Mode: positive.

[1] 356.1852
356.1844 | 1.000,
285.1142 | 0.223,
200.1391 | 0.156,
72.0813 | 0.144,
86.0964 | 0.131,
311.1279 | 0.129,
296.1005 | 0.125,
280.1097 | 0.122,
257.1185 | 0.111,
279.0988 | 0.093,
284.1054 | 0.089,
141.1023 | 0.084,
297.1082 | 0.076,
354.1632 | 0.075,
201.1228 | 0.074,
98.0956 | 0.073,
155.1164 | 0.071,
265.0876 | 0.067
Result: The ion is C21H26NO4+. Eluted at 172 s.

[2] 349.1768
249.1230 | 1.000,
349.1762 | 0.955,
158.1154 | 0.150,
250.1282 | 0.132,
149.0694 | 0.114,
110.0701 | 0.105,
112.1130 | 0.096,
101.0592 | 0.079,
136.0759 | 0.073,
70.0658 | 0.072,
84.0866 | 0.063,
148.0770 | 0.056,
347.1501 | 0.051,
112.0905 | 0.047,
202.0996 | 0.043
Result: By mass alone: 136.0759 C8H10NO+, 110.0701 C5H8N3+. Eluted at 175 s.

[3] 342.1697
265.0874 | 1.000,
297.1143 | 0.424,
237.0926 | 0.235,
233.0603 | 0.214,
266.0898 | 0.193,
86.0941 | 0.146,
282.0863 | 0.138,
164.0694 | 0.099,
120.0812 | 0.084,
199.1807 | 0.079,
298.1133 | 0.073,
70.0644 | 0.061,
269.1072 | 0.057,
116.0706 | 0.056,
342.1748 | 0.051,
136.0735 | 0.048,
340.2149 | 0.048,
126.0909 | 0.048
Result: The ion is C20H24NO4+. This scan alone may not settle the call. Eluted at 180 s.

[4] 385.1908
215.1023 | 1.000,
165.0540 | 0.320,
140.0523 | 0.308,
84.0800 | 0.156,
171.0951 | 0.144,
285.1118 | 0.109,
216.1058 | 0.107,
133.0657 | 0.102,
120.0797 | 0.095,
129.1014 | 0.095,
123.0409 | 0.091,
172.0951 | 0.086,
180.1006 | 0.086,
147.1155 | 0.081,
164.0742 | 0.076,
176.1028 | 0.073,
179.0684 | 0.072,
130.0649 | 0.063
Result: Likely CC(C)c1nc(CN(C)C(=O)NC(CCN2CCOCC2)C(=O)O)cs1 (C17H28N4O4S, [M+H]+). Class: Carboxylic acids and derivatives. Eluted at 181 s.
Assigned peaks: 84.0800 C5H10N+; 120.0797 C8H10N+; 129.1014 C6H13N2O+; 130.0649 C9H8N+; 140.0523 C7H10NS+; 147.1155 C11H15+; 164.0742 C6H14NO2S+; 165.0540 C9H9O3+; 171.0951 C8H15N2S+; 176.1028 C6H14N3O3+; 180.1006 C10H14NO2+; 215.1023 C9H15N2O4+; 285.1118 C12H19N3O3S+•
Ranked candidates for C17H28N4O4S [M+H]+: 70% CC(C)c1nc(CN(C)C(=O)NC(CCN2CCOCC2)C(=O)O)cs1; 30% not listed

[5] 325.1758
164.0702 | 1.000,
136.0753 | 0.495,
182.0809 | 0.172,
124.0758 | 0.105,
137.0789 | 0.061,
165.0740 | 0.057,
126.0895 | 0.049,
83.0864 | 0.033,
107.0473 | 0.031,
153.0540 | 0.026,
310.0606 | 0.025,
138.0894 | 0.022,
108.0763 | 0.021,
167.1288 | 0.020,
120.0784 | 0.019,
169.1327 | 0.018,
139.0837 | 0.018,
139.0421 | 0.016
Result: Best ion formula, uncertain: C16H25N2O5+. This spectrum alone may not be enough to confirm it. Eluted at 187 s.
Assigned peaks: 124.0758 C7H10NO+; 136.0753 C8H10NO+; 164.0702 C9H10NO2+; 182.0809 C9H12NO3+

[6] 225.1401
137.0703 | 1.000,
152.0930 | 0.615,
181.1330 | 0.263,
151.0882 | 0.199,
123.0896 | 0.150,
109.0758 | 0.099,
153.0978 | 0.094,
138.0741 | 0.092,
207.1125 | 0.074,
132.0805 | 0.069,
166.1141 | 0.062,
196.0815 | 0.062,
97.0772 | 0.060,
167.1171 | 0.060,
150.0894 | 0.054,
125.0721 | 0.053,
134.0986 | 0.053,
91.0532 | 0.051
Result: By mass alone: 132.0805 C9H10N+, 109.0758 C6H9N2+, 91.0532 C7H7+. Eluted at 188 s.

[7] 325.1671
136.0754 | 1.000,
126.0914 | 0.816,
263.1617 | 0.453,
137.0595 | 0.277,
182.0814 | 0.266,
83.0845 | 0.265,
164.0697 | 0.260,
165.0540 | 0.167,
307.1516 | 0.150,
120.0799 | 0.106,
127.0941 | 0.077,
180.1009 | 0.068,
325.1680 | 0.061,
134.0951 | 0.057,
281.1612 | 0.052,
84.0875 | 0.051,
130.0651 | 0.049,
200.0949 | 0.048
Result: By mass alone: 136.0754 C8H10NO+, 134.0951 C9H12N+, 126.0914 C7H12NO+, 120.0799 C8H10N+, 83.0845 C6H11+. Tentative formulas, best first: C18H21N4O2+ (score 0.35, explains 67%). Eluted at 191 s.

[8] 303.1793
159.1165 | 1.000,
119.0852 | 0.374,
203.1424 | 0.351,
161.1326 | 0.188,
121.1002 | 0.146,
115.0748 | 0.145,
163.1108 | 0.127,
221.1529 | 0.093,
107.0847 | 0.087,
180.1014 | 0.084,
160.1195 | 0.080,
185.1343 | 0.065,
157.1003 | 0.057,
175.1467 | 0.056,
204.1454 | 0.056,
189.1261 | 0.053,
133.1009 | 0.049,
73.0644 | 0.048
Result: Likely formula C15H26O6 ([M+H]+, ion C15H27O6+). Eluted at 191 s.
Assigned peaks: 73.0644 C4H9O+; 107.0847 C8H11+; 115.0748 C6H11O2+; 119.0852 C9H11+; 121.1002 C9H13+; 133.1009 C10H13+; 157.1003 C12H13+; 159.1165 C12H15+; 161.1326 C12H17+; 163.1108 C11H15O+; 175.1467 C13H19+; 189.1261 C13H17O+; 203.1424 C14H19O+; 221.1529 C14H21O2+ (loss of CH6O4)

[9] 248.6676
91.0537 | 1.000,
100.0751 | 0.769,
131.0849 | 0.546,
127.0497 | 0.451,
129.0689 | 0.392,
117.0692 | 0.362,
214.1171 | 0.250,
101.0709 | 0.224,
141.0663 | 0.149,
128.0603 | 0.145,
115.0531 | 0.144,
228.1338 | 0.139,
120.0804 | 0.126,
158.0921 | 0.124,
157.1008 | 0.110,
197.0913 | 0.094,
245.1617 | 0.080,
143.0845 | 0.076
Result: No annotation. Eluted at 192 s.

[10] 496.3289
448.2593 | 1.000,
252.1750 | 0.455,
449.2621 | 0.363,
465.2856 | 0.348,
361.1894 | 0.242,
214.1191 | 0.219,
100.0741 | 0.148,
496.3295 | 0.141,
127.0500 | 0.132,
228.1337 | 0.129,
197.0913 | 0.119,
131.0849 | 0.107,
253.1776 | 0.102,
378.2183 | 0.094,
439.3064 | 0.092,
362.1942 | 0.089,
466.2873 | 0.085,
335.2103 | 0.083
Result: Best ion formula, uncertain: C28H42N5O3+. Eluted at 193 s.

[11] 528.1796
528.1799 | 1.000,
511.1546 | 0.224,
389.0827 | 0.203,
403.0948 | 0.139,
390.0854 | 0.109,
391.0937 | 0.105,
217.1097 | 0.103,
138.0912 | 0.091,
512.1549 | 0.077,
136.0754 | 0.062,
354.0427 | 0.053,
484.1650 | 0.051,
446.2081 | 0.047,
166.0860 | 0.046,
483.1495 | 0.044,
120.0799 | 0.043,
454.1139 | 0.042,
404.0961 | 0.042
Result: Likely formula C29H26ClN5O3 ([M+H]+, ion C29H27ClN5O3+). This scan alone may not settle the call. Eluted at 194 s.
Assigned peaks: 120.0799 C8H10N+; 136.0754 C8H10NO+; 138.0912 C8H12NO+; 166.0860 C9H12NO2+; 389.0827 C26H14ClN2+; 390.0854 C21H15ClN4O2+•; 391.0937 C21H16ClN4O2+; 403.0948 C22H16ClN4O2+; 446.2081 C29H26N4O+•; 484.1650 C28H25ClN4O2+•; 528.1799 C29H27ClN5O3+ precursor
Ranked candidates for C29H26ClN5O3 [M+H]+: 20% C=CC(=O)N1C(C#Cc2cnccc2-c2[nH]c3c(c2Nc2cccc(Cl)c2OC)C(=O)NCC3)CC2CC21; 6% CC#CC(=O)N1CCCC1C#Cc1cnccc1-c1[nH]c2c(c1Nc1cccc(Cl)c1OC)C(=O)NCC2; 4% C=CC(=O)N1CC2CC2C1C#Cc1cnccc1-c1[nH]c2c(c1Nc1cccc(Cl)c1OC)C(=O)NCC2; 70% not listed

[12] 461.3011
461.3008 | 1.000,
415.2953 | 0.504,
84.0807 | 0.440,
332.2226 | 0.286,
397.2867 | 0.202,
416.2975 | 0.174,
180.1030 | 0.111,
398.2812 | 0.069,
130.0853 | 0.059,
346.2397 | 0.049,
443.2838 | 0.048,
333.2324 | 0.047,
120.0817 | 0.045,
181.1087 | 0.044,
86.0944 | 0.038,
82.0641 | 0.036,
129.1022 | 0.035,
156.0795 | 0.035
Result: Mass differences fit CH2O2 to 415.2953. By mass alone: 156.0795 C11H10N+, 129.1022 C6H13N2O+, 84.0807 C5H10N+, 82.0641 C5H8N+. Eluted at 199 s.

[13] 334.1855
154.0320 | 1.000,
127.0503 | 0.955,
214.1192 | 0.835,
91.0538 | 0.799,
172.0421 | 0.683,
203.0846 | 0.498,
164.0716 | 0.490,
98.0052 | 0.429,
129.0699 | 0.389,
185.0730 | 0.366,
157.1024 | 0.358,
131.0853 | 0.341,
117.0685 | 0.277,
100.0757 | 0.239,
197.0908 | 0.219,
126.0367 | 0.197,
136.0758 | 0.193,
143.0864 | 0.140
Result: By mass alone: 136.0758 C8H10NO+, 131.0853 C10H11+, 129.0699 C10H9+, 100.0757 C5H10NO+, 91.0538 C7H7+. Eluted at 206 s.

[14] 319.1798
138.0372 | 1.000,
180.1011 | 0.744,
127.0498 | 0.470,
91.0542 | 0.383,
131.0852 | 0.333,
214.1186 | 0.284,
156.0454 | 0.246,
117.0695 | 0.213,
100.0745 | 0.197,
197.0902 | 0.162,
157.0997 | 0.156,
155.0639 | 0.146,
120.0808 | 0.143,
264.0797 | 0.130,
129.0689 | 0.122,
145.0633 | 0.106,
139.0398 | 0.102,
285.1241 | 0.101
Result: By mass alone: 131.0852 C10H11+, 129.0689 C10H9+, 127.0498 C5H7N2O2+, 120.0808 C8H10N+, 117.0695 C9H9+, 91.0542 C7H7+. Tentative formulas, best first: C13H27N4O3S+ (score 0.18, explains 81%). Eluted at 210 s.

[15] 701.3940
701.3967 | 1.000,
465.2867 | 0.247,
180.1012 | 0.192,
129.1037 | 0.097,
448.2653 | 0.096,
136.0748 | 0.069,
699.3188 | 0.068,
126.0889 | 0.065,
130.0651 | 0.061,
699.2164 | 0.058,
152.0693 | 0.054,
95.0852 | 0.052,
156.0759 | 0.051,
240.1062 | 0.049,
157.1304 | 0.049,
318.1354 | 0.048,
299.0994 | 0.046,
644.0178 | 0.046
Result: By mass alone: 156.0759 C6H10N3O2+, 130.0651 C9H8N+, 95.0852 C7H11+. Eluted at 212 s.

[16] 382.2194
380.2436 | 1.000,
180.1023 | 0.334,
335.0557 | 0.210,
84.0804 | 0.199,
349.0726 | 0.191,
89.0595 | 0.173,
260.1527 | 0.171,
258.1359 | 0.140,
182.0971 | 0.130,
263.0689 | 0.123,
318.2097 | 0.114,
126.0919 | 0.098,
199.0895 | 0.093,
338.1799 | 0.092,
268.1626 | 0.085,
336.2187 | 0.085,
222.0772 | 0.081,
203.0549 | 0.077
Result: By mass alone: 89.0595 C4H9O2+, 84.0804 C5H10N+. Eluted at 214 s.

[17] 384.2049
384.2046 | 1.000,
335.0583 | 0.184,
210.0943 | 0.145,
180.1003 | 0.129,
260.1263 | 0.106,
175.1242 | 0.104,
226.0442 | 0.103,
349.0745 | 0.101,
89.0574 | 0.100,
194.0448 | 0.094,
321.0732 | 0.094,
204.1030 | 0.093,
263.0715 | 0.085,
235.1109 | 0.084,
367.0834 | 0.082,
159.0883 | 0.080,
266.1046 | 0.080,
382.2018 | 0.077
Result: Best ion formula, uncertain: C23H27N3NaO+. This scan alone may not settle the call. Eluted at 215 s.

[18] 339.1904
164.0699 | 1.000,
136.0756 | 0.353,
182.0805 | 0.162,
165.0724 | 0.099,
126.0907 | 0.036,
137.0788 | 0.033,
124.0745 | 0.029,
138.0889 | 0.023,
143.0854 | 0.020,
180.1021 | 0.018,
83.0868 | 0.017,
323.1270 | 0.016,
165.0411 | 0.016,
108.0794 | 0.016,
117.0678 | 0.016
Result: Best ion formula, uncertain: C17H27N2O5+. Another ion of the same compound would help confirm this. Eluted at 216 s.
Assigned peaks: 136.0756 C8H10NO+; 164.0699 C9H10NO2+; 182.0805 C9H12NO3+

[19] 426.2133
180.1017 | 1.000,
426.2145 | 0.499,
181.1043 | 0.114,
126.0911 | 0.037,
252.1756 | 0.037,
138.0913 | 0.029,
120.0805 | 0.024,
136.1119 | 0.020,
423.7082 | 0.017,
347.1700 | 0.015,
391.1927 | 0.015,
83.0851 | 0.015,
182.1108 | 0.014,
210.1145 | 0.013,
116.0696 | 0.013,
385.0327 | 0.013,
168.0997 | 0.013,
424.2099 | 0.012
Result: Best ion formula, uncertain: C22H28N5O4+. This scan alone may not settle the call. Eluted at 217 s.
Assigned peaks: 180.1017 C10H14NO2+

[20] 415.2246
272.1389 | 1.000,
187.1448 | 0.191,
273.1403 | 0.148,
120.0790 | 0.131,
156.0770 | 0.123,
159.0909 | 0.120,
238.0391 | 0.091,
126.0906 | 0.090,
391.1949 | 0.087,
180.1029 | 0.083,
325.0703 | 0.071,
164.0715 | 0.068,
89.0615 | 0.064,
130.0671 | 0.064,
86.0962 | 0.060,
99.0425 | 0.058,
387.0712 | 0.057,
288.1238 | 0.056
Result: Best ion formula, uncertain: C23H31N2O5+. This scan alone may not settle the call. Eluted at 217 s.
Assigned peaks: 86.0962 C5H12N+; 126.0906 C7H12NO+; 159.0909 C10H11N2+; 272.1389 C17H20O3+•
Ranked candidates for C23H30N2O5 [M+H]+: 12% COc1cc(CCC(=O)NCCCCNC(=O)CCc2ccc(O)cc2)ccc1O (in silico); 88% not listed

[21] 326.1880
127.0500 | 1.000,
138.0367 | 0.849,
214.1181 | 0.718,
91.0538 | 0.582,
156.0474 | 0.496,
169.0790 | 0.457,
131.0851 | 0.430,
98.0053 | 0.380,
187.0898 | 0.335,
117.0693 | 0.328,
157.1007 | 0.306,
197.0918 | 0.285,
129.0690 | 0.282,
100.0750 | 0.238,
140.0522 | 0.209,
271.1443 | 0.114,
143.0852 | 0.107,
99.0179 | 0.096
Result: By mass alone: 157.1007 C12H13+, 143.0852 C11H11+, 131.0851 C10H11+, 129.0690 C10H9+, 127.0500 C5H7N2O2+, 117.0693 C9H9+, 99.0179 C3H3N2O2+, 91.0538 C7H7+. Eluted at 218 s.

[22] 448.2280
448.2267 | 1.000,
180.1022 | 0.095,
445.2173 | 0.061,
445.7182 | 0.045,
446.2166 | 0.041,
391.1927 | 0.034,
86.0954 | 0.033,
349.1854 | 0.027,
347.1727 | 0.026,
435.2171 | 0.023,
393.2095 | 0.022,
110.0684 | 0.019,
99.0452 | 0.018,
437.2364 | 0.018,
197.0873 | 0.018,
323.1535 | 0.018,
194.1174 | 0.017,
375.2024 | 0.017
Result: By mass alone: 86.0954 C5H12N+. Eluted at 220 s.

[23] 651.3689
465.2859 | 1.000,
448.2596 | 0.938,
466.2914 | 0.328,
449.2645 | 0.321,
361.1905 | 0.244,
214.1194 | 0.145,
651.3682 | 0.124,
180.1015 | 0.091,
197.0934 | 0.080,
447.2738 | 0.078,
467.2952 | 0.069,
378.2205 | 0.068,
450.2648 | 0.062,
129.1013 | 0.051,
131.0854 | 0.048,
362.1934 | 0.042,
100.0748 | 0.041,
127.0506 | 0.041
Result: Tentatively CN(Cc1csc(C(C)(C)O)n1)C(=O)NC(CCN1CCOCC1)C(=O)NC(CCC(N)Cc1ccccc1)Cc1ccccc1 or a related isomer (C35H50N6O4S, [M+H]+). Class: Carboxylic acids and derivatives. Eluted at 221 s.
Assigned peaks: 100.0748 C5H10NO+; 127.0506 C5H7N2O2+; 129.1013 C6H13N2O+; 131.0854 C10H11+; 180.1015 C10H14NO2+; 651.3682 C35H51N6O4S+ precursor
Ranked candidates for C35H50N6O4S [M+H]+: 27% CC(CO)c1nc(CN(C)C(=O)NC(CCN2CCOCC2)C(=O)NC(CCC(N)Cc2ccccc2)Cc2ccccc2)cs1; 7% CN(Cc1csc(C(C)(C)O)n1)C(=O)NC(CCN1CCOCC1)C(=O)NC(CCC(N)Cc1ccccc1)Cc1ccccc1; 66% not listed

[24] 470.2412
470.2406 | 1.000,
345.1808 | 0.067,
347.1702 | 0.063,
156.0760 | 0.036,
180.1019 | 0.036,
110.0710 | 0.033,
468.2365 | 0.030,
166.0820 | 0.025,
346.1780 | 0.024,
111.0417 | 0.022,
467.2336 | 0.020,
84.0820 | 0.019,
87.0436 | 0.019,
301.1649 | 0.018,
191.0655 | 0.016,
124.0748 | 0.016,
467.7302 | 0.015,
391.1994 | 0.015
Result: By mass alone: 156.0760 C6H10N3O2+, 87.0436 C4H7O2+. Eluted at 223 s.

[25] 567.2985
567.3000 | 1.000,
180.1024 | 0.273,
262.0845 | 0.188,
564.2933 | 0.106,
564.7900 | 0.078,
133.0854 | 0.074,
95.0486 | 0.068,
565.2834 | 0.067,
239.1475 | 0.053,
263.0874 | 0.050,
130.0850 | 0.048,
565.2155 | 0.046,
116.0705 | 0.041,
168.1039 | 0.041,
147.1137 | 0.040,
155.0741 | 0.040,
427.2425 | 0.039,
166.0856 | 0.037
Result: By mass alone: 133.0854 C6H13O3+, 116.0705 C5H10NO2+. Eluted at 224 s.

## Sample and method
Organism or sample type: Homo sapiens
MS platform: maXis
Preparation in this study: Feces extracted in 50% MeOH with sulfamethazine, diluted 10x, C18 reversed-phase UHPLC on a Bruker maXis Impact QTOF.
Extract: 50% methanol
Treatment: no buffer
Clinical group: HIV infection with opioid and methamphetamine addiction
Material: feces
Method: C18 RP-UHPLC, Bruker maXis Impact
Title: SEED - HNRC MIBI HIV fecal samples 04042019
